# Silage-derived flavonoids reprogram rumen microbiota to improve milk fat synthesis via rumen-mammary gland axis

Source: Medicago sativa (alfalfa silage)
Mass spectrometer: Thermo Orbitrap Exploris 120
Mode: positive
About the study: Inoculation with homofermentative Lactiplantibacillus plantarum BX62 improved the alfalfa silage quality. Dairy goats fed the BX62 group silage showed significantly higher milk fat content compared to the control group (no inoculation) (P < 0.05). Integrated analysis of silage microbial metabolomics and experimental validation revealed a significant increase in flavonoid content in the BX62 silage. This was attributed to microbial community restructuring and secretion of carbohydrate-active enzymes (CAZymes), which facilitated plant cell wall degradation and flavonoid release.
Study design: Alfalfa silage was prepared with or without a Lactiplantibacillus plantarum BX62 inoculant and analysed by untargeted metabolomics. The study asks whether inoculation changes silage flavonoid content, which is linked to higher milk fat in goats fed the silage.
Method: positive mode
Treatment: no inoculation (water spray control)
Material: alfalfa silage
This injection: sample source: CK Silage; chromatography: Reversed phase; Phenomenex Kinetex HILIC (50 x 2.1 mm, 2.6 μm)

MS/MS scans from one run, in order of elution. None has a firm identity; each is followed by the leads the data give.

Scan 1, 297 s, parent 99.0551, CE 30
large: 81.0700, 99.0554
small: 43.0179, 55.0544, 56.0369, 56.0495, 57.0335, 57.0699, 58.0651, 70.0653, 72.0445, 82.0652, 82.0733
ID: Precursor loses HCN to 72.0445. Tentative composition C4H7N2O+. This spectrum alone may not be enough to confirm it.

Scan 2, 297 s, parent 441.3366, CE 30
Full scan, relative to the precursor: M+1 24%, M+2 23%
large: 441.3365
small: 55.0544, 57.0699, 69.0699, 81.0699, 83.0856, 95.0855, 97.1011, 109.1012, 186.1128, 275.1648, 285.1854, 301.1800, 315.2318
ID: By mass alone: 95.0855 C7H11+, 83.0856 C6H11+, 81.0699 C6H9+, 69.0699 C5H9+, 55.0544 C4H7+. Ranked ion formulas (unconfirmed): C29H45O3+ (85% of fragment height). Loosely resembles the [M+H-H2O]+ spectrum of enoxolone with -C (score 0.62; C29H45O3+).

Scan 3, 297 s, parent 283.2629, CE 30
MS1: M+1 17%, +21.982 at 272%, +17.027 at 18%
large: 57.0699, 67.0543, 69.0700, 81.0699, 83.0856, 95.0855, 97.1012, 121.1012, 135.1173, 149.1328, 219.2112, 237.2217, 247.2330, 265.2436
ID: Precursor loses C2H6O to 237.2217. Ion formula C18H35O2+; adduct and structure open. Likely class: Fatty Acyls. (p = 1.00)

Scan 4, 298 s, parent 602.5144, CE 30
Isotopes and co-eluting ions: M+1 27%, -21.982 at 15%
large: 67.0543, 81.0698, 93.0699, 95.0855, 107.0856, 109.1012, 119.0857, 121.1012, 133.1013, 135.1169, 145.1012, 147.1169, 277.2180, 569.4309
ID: By mass alone: 121.1012 C9H13+, 119.0857 C9H11+, 95.0855 C7H11+, 93.0699 C7H9+, 81.0698 C6H9+. Ranked ion formulas (unconfirmed): C38H68NO4+ (90% of fragment height). Top candidate: [M+NH4]+ of C38H64O4.

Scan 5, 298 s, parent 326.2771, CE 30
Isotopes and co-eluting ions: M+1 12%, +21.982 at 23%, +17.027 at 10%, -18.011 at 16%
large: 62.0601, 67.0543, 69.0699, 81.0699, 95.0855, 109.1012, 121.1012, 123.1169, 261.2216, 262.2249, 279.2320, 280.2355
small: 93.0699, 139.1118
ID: Precursor loses C2H6O to 280.2355. Ion formula C20H37O3+; adduct and structure open. What was isolated is the M+1 isotope of that ion. (p = 0.97)

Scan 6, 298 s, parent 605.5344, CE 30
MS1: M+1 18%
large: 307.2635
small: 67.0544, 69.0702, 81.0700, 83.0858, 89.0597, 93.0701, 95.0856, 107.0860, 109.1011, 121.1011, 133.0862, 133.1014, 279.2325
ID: Likely formula C38H66O4 ([M+NH4]+, ion C38H70NO4+). What was isolated is the M+1 isotope of that ion. (p = 0.86)

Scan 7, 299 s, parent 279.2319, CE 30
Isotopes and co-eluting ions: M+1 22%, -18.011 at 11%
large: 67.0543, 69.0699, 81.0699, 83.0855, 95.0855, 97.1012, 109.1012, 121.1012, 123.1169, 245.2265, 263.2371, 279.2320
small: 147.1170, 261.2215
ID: Precursor loses H2O to 261.2215. Ion formula C18H31O2+; adduct and structure open. May be an in-source fragment. (p = 1.00)

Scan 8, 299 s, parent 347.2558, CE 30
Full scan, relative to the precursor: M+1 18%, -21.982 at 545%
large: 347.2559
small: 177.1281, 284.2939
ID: Ion formula C20H36NaO3+; adduct and structure open. Another ion of the same compound would help confirm this.

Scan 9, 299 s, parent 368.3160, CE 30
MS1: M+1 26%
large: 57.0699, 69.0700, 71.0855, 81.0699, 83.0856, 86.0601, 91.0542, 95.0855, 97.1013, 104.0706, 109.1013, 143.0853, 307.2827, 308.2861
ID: Ion formula C22H42NO3+; adduct and structure open. This scan alone may not settle the call. (p = 0.97)

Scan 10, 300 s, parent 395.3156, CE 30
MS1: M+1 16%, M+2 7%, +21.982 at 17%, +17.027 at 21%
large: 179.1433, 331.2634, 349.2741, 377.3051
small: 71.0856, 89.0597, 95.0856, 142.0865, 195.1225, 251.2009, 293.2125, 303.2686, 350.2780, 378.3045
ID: Precursor loses H2O to 377.3051, C2H6O to 349.2741. Likely formula C24H42O4 ([M+H]+, ion C24H43O4+). (p = 0.86)

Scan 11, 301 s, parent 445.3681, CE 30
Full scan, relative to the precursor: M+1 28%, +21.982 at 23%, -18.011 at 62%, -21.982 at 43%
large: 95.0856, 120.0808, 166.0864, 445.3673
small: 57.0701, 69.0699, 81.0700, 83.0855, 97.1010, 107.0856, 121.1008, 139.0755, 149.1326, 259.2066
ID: By mass alone: 166.0864 C9H12NO2+, 120.0808 C8H10N+, 95.0856 C7H11+, 83.0855 C6H11+, 81.0700 C6H9+.

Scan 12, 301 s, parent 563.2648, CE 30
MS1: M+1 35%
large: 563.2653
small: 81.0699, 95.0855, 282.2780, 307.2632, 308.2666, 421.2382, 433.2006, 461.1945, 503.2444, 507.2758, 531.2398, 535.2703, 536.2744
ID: Precursor loses CO to 535.2703. Tentative composition C34H35N4O4+. (p = 0.51)

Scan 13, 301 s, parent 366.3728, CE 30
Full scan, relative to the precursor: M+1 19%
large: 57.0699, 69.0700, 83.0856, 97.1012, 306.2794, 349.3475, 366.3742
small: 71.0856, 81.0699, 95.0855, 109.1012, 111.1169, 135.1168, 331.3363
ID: Precursor loses NH3 to 349.3475, H2O + NH3 to 331.3363. A weak lead: FA 24:1 amide, C24H47NO, [M+H]+. (p = 0.63)

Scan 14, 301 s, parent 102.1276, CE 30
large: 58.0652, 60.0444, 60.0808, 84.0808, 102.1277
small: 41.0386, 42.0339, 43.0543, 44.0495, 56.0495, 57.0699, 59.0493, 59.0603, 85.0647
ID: Precursor loses C3H6 to 60.0808, C2H7N to 57.0699, C3H9N to 43.0543. Likely formula C6H15N ([M+H]+, ion C6H16N+).

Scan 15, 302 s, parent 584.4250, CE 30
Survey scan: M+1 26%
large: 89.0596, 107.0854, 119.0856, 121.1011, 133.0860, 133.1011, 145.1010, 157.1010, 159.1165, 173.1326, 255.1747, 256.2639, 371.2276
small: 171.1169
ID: By mass alone: 145.1010 C11H13+, 133.0860 C6H13O3+, 121.1011 C9H13+, 119.0856 C9H11+, 89.0596 C4H9O2+.

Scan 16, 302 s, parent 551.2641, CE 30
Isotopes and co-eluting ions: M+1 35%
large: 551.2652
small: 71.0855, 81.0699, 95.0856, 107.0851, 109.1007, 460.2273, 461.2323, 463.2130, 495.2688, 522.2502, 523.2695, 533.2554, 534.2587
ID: Precursor loses CO to 523.2695. Likely formula C33H34N4O4 ([M+H]+, ion C33H35N4O4+). This scan alone may not settle the call. (p = 0.75)

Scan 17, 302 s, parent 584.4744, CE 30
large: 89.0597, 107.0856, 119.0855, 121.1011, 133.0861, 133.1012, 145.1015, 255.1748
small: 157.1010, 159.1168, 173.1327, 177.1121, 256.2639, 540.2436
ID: By mass alone: 145.1015 C11H13+, 133.0861 C6H13O3+, 121.1011 C9H13+, 119.0855 C9H11+, 89.0597 C4H9O2+. The spectrum may be mixed.

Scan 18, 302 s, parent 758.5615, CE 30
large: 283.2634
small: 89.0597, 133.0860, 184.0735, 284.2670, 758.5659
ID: Likely CCCCCCCCCCCCCCCC(=O)OCCOCCOCCOCCOCCOCCOCCOCCOCCOCCOCCO or a close isomer (C38H76O13, [M+NH4]+). Likely class: Fatty Acyls. (p = 0.72).
Possible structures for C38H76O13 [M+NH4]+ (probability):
  CCCCCCCCCCCCCCCC(=O)OCCOCCOCCOCCOCCOCCOCCOCCOCCOCCOCCO, p=0.72
  not listed, p=0.28

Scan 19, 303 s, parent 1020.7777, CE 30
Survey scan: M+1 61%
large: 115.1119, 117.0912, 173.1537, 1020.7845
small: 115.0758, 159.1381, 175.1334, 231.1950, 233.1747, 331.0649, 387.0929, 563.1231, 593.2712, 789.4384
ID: Tentative composition C52H110NO17+. (p = 0.64).
Possible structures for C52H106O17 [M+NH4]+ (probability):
  CCCCOCC(C)OCC(C)OCC(C)OCC(C)OCC(C)OCC(C)OCC(C)OCC(C)OCC(C)OCC(C)OCC(C)OCC(C)OCC(C)OCC(C)OCC(C)OCC(C)O, p=0.48
  not listed, p=0.52

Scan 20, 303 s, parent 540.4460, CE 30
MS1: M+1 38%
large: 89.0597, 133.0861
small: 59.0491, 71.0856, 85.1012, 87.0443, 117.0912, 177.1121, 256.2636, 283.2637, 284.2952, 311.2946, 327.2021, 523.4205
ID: Precursor loses NH3 to 523.4205. Tentative composition C28H62NO8+. Likely class: Organooxygen compounds. (p = 0.88)

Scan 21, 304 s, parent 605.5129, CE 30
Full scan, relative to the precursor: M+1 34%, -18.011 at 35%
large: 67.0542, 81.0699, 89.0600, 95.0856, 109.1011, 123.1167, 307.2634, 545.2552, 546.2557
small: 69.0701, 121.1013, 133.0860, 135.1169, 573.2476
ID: By mass alone: 123.1167 C9H15+, 109.1011 C8H13+, 95.0856 C7H11+, 81.0699 C6H9+, 67.0542 C5H7+.

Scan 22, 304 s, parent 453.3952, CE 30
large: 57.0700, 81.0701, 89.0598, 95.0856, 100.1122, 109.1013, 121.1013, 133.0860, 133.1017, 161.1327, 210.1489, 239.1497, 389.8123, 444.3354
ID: By mass alone: 133.0860 C6H13O3+, 100.1122 C6H14N+, 95.0856 C7H11+, 89.0598 C4H9O2+, 81.0701 C6H9+.

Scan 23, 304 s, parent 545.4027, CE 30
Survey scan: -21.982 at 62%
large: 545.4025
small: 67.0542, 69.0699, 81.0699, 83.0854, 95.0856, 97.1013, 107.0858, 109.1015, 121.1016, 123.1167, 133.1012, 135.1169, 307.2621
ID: Likely formula C28H58O8 ([M+Na]+, ion C28H58NaO8+). Another ion of the same compound would help confirm this. (p = 0.76)

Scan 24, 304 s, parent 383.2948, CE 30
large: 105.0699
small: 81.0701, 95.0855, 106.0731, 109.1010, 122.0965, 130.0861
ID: Tentative composition C26H39O2+. (p = 0.76)

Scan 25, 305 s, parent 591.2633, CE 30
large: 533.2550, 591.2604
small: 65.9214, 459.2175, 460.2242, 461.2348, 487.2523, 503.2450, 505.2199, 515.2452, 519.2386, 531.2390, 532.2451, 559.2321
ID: Unassigned.

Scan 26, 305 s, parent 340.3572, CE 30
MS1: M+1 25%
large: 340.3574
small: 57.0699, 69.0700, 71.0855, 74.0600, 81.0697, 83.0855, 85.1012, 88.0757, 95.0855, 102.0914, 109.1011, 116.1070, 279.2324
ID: [M+H]+ of C22H45NO; a weak lead is Docosanamide, CCCCCCCCCCCCCCCCCCCCCC(N)=O or something close to it. Likely class: Fatty Acyls. (p = 0.63).
Possible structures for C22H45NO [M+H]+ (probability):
  Docosanamide, CCCCCCCCCCCCCCCCCCCCCC(N)=O, p=0.63
  not listed, p=0.37

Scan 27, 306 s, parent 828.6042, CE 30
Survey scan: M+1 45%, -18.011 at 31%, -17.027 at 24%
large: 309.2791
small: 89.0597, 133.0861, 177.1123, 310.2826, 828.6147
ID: [M+NH4]+ of C42H82O14; a weak lead is CCCCCCCCC=CCCCCCCCC(=O)OCCOCCOCCOCCOCCOCCOCCOCCOCCOCCOCCOCCO or something close to it. (p = 0.68).
Possible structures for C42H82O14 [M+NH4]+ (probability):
  CCCCCCCCC=CCCCCCCCC(=O)OCCOCCOCCOCCOCCOCCOCCOCCOCCOCCOCCOCCO, p=0.68
  not listed, p=0.32

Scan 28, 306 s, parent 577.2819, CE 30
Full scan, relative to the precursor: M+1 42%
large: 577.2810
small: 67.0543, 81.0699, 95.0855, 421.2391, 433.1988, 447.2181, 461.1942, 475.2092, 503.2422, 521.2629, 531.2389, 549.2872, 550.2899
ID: Precursor loses CO to 549.2872. By mass alone: 95.0855 C7H11+, 81.0699 C6H9+, 67.0543 C5H7+.

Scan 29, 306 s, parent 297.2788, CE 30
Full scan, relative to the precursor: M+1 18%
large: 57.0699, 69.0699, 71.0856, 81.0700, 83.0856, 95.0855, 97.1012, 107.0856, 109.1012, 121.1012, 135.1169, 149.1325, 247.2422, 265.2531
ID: Precursor loses CH4O to 265.2531. A weak lead: FA 18:1 methyl ester, C19H36O2, [M+H]+. (p = 0.65)
